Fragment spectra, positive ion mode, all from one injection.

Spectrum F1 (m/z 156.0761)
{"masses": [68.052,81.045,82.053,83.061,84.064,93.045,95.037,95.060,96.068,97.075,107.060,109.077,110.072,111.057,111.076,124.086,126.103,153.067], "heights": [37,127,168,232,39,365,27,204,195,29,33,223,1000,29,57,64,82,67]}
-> [M+H]+ of C6H9N3O2, probably histidine, NC(Cc1c[nH]cn1)C(=O)O. tR 13 s.
Candidates for C6H9N3O2 [M+H]+, with the chance of each: histidine, NC(Cc1c[nH]cn1)C(=O)O: 90% | none of these: 10%
Fragment ions: 81.045: C4H5N2+ (C2H5NO2 lost) | 83.061: C4H7N2+ (C2H3NO2 lost) | 93.045: C5H5N2+ (CH5NO2 lost) | 95.060: C5H7N2+ (CH3NO2 lost) | 110.072: C5H8N3+ histidine immonium

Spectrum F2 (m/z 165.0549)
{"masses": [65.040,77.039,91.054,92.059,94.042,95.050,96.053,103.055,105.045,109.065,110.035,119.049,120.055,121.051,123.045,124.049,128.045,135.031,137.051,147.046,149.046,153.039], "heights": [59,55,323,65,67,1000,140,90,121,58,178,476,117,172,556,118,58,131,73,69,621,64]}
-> Ion formula probably C9H9O3+. A better scan would help confirm this. tR 20 s.
Fragment ions: 77.039: C6H5+ (C3H4O3 lost) | 91.054: C7H7+ (C2H2O3 lost) | 95.050: C6H7O+ (C3H2O2 lost) | 103.055: C8H7+ (CH2O3 lost) | 109.065: C7H9O+ (C2O2 lost) | 119.049: C8H7O+ (CH2O2 lost) | 123.045: C7H7O2+ (C2H2O lost)

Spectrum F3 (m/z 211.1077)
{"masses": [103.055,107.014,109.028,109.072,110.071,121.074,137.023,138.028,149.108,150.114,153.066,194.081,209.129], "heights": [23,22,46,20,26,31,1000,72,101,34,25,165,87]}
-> Likely formula C10H14N2O3 ([M+H]+, ion C10H15N2O3+). tR 31 s.
Candidates for C10H14N2O3 [M+H]+, with the chance of each: N-(3-aminopropyl)-2,3-dihydroxybenzamide, NCCCNC(=O)c1cccc(O)c1O: 46% | N-(3-aminopropyl)-2,5-dihydroxybenzamide, NCCCNC(=O)c1cc(O)ccc1O: 8% | N-(3-aminopropyl)-3,4-dihydroxybenzamide, NCCCNC(=O)c1ccc(O)c(O)c1: 6% | none of these: 40%
Fragment ions: 137.023: C7H5O3+ (C3H10N2 lost) | 149.108: C9H13N2+ (CH2O3 lost) | 194.081: C10H12NO3+ (NH3 lost)

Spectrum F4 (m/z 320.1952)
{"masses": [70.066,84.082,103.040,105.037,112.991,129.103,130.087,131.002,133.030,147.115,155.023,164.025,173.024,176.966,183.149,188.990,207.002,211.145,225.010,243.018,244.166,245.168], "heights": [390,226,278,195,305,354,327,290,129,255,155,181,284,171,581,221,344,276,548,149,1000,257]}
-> Fragments with one fitting formula: 130.087 C6H12NO2+, 129.103 C6H13N2O+, 103.040 C4H7O3+, 84.082 C5H10N+, 70.066 C4H8N+. No formula scored well. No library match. tR 44 s.

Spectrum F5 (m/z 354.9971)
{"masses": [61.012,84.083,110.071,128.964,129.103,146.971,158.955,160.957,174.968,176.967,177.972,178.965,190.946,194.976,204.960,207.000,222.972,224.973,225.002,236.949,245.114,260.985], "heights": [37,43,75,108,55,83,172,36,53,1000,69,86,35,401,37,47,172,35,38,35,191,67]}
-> Reads as inorganic or metal-containing ion. tR 46 s.

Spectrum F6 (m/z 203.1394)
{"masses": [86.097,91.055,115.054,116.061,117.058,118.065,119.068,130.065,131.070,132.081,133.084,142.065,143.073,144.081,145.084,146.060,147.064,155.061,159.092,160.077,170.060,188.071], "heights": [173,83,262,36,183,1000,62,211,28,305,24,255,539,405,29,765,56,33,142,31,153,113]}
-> Tentatively Ala-Leu, CC(C)CC(NC(=O)C(C)N)C(=O)O or a related isomer (C9H18N2O3, [M+H]+). Much of the strong signal is not assigned to this ion. tR 54 s.

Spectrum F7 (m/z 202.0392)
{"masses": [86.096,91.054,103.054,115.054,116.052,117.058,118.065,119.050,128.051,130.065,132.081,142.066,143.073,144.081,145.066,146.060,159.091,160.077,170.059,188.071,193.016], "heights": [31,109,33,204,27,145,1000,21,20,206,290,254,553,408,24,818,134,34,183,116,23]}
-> No formula scored well. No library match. tR 56 s.

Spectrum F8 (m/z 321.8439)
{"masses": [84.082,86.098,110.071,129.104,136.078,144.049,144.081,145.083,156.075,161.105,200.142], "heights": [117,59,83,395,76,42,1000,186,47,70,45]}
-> Fragments with one fitting formula: 110.071 C5H8N3+. No formula scored well. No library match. tR 74 s.

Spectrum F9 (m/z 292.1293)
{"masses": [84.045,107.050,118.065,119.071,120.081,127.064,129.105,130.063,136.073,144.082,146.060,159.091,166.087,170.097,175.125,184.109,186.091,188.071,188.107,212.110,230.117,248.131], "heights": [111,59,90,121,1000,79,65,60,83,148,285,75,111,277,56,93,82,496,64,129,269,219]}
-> The ion is C14H18N3O4+. A better scan would help confirm this. tR 84 s.
Candidates for C14H17N3O4 [M+H]+, with the chance of each: NC(CO)C(=O)NC(Cc1c[nH]c2ccccc12)C(=O)O: 30% | Trp-Ser, NC(Cc1c[nH]c2ccccc12)C(=O)NC(CO)C(=O)O: 3% | none of these: 67%
Fragment ions: 84.045: C4H6NO+ | 107.050: C7H7O+ | 118.065: C8H8N+ | 119.071: C5H11O3+ | 120.081: C8H10N+ | 144.082: C10H10N+ | 146.060: C9H8NO+ | 166.087: C9H12NO2+ | 170.097: C12H12N+ | 184.109: C8H14N3O2+ | 188.071: C11H10NO2+ | 188.107: C12H14NO+

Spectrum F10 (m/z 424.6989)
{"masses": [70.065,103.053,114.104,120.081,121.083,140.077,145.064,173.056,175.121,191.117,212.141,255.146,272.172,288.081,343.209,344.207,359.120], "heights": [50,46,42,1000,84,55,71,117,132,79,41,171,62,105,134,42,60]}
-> Fragments with one fitting formula: 173.056 C6H9N2O4+, 120.081 C8H10N+. No formula scored well. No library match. tR 93 s.

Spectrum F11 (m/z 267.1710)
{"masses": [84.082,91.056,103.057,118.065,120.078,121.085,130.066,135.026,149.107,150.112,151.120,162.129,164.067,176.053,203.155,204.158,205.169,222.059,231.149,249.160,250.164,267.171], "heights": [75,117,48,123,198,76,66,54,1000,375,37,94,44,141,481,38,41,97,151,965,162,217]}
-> Neutral losses: H2O to 249.160, CH2O2 + H2O to 203.155. Candidate ion formulas, none certain: C14H23N2O3+, score 0.94. The first would be C14H22N2O3 as [M+H]+. If C14H23N2O3+: assigned ions: 249.160 C14H21N2O2+, 203.155 C13H19N2+, 162.129 C11H16N+, 149.107 C9H13N2+, 130.066 C9H8N+, 118.065 C8H8N+, 84.082 C5H10N+. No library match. tR 95 s.

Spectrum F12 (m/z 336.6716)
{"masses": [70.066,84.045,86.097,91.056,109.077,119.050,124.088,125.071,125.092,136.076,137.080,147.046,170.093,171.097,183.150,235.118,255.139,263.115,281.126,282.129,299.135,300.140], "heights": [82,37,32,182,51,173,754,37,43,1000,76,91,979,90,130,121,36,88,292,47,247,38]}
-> Fragments with one fitting formula: 136.076 C8H10NO+, 109.077 C6H9N2+. No formula scored well. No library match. tR 132 s.

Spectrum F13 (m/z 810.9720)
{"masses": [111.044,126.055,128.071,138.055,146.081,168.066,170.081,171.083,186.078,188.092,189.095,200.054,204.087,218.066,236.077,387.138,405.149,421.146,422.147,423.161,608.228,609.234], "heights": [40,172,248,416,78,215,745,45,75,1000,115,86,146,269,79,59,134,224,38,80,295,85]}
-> Fragments with one fitting formula: 168.066 C8H10NO3+, 146.081 C6H12NO3+, 138.055 C7H8NO2+, 128.071 C6H10NO2+, 126.055 C6H8NO2+. No formula scored well. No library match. tR 170 s.

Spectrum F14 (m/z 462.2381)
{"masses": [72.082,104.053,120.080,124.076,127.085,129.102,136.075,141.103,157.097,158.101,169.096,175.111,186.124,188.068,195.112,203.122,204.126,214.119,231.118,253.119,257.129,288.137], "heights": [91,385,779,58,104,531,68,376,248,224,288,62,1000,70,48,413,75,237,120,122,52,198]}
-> Fragments with one fitting formula: 141.103 C7H13N2O+, 124.076 C7H10NO+, 120.080 C8H10N+. No formula scored well. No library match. tR 173 s.

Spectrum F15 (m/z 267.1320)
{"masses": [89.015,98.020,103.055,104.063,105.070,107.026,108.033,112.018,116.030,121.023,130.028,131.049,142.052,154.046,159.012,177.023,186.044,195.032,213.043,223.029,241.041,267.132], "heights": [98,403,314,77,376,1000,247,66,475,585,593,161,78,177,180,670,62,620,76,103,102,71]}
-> The ion is C11H20N2NaO4+. Another ion of the same compound would help confirm this. Much of the strong signal is not assigned to this ion. tR 177 s.

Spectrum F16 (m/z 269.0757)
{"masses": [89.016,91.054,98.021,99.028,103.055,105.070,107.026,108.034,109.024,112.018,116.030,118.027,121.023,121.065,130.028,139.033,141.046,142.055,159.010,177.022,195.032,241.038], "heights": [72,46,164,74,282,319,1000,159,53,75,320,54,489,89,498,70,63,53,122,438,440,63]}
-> Fragments with one fitting formula: 103.055 C8H7+. No formula scored well. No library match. tR 178 s.

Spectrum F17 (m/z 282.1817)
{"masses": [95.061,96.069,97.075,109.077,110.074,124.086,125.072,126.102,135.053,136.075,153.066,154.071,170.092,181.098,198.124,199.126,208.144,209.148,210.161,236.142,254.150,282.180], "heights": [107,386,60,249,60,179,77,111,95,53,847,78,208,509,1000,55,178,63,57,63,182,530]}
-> Ion formula probably C14H24N3O3+. tR 179 s.
Candidates for C14H23N3O3 [M+H]+, with the chance of each: CCCCC(=O)NC(Cc1cncn1C)C(=O)OCC (in silico): 13% | none of these: 87%
Fragment ions: 95.061: C5H7N2+ | 109.077: C6H9N2+ | 125.072: C6H9N2O+ | 153.066: C7H9N2O2+ | 170.092: C7H12N3O2+ | 181.098: C9H13N2O2+ | 198.124: C9H16N3O2+ (C5H8O lost) | 208.144: C11H18N3O+ (C3H6O2 lost) | 210.161: C11H20N3O+ (C3H4O2 lost) | 254.150: C12H20N3O3+ (C2H4 lost) | 282.180: C14H24N3O3+ (precursor)

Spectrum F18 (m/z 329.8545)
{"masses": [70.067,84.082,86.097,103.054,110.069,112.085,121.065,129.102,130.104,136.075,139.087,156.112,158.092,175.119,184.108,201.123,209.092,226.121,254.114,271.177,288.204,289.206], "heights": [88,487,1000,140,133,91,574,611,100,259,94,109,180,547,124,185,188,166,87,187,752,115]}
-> Fragments with one fitting formula: 121.065 C8H9O+, 86.097 C5H12N+. No formula scored well. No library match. tR 180 s.

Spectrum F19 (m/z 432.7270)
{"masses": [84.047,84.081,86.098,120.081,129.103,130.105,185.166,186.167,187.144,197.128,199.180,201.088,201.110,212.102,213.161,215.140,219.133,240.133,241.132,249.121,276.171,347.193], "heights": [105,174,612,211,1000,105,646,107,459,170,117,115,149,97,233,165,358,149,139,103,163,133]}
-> Fragments with one fitting formula: 129.103 C6H13N2O+, 120.081 C8H10N+, 84.081 C5H10N+. No formula scored well. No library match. tR 183 s.

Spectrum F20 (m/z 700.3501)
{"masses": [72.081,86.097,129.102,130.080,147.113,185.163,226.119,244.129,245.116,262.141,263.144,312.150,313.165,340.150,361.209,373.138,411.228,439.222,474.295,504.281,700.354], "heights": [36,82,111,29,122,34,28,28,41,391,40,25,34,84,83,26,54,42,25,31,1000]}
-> Fragments with one fitting formula: 147.113 C6H15N2O2+, 86.097 C5H12N+, 72.081 C4H10N+. Candidate ion formulas, none certain: C40H45F3N5O3+, score 0.40. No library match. tR 184 s.

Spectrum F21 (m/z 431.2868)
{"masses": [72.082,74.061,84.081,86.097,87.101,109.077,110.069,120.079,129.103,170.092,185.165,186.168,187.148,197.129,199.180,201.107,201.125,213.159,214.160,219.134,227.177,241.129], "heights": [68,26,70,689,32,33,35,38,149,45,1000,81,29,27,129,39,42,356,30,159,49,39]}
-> Likely formula C20H38N4O6 ([M+H]+, ion C20H39N4O6+). tR 185 s.
Fragment ions: 72.082: C4H10N+ | 84.081: C5H10N+ | 86.097: C5H12N+ | 129.103: C6H13N2O+ | 170.092: C7H12N3O2+ | 185.165: C10H21N2O+ | 201.125: C9H17N2O3+ | 219.134: C9H19N2O4+

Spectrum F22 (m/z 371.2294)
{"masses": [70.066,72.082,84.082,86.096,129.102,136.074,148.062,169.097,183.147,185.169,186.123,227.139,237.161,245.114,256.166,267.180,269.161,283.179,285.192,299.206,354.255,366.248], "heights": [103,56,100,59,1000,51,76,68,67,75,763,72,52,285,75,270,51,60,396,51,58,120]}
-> Ion formula probably C17H31N4O5+. tR 185 s.
Fragment ions: 70.066: C4H8N+ | 72.082: C4H10N+ | 86.096: C5H12N+ | 129.102: C6H13N2O+ | 169.097: C8H13N2O2+ | 186.123: C8H16N3O2+ | 227.139: C11H19N2O3+ | 237.161: C13H21N2O2+ | 245.114: C10H17N2O5+ | 256.166: C12H22N3O3+ | 269.161: C12H21N4O3+ | 285.192: C13H25N4O3+ (C4H6O2 lost)

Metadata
Source given for the study: food metagenome
MS platform: maXis
Strain: Empire brand, raised without antibiotics
Material: ground meat
Method: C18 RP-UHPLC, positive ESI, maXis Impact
Extract: ethanol-water (19:1)
Dataset: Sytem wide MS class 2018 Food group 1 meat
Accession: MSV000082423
